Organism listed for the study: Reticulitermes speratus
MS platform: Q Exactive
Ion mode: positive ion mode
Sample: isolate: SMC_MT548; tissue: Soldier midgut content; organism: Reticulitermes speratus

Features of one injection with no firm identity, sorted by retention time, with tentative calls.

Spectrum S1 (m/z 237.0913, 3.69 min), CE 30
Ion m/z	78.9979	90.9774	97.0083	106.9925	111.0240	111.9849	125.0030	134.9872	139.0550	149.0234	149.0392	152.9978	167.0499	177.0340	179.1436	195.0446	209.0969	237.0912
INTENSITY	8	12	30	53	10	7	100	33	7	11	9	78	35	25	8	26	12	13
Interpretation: No confident match or formula. The spectrum may be mixed.

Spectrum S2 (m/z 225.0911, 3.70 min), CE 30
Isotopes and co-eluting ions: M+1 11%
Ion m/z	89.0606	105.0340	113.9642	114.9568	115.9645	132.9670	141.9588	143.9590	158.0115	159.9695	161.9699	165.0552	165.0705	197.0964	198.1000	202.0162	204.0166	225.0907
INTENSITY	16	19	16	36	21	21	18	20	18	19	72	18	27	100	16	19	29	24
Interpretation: Ion formula probably C15H13O2+. This spectrum alone may not be enough to confirm it. Some main peaks are unassigned, so the spectrum may be mixed.

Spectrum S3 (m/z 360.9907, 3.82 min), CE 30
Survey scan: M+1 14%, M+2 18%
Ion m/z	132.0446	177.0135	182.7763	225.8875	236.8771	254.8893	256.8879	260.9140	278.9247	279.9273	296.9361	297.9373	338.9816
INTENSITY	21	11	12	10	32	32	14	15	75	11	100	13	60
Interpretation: Reads as inorganic or metal-containing ion.

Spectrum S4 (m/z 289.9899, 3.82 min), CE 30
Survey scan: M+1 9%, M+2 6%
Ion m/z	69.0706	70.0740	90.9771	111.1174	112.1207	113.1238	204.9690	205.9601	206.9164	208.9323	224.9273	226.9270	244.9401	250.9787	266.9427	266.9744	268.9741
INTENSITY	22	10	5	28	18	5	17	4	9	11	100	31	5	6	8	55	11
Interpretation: Reads as inorganic or metal-containing ion.

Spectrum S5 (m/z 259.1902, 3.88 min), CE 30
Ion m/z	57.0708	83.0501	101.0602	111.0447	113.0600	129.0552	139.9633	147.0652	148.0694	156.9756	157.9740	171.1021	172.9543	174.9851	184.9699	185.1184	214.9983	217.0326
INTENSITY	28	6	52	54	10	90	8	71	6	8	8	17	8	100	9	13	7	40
annotation	C4H9+	C5H7O+	C5H9O2+	C6H7O2+	C6H9O2+	C6H9O3+	-	C6H11O4+	-	-	-	C9H15O3+	-	-	-	C10H17O3+	-	-
Interpretation: Tentatively dibutyladipate, CCCCOC(=O)CCCCC(=O)OCCCC (C14H26O4, [M+H]+). Class: Fatty Acyls. The spectrum may be mixed.
Possible structures for C14H26O4 [M+H]+ (probability): dibutyladipate, CCCCOC(=O)CCCCC(=O)OCCCC (54%) | Diisobutyl adipate, CC(C)COC(=O)CCCCC(=O)OCC(C)C (19%) | something else (27%)

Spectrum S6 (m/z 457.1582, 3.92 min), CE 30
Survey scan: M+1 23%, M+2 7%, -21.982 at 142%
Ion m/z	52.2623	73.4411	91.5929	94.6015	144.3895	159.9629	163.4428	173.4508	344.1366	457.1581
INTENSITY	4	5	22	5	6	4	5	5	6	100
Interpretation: Composition C21H26N2NaO8+; not identified further. This ion alone may not settle the call.

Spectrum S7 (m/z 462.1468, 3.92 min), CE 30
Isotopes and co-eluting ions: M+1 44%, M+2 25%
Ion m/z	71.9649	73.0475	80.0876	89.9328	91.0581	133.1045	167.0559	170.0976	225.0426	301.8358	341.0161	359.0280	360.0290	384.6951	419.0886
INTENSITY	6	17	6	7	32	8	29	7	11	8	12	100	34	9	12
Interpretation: Reads as siloxane background ion.

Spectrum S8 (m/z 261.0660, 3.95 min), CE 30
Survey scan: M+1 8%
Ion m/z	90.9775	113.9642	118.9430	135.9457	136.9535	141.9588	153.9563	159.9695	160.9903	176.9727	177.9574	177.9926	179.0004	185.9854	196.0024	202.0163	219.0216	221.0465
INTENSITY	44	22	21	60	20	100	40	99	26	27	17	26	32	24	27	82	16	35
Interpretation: Likely iron adduct ion: FeC9H19NO4+.
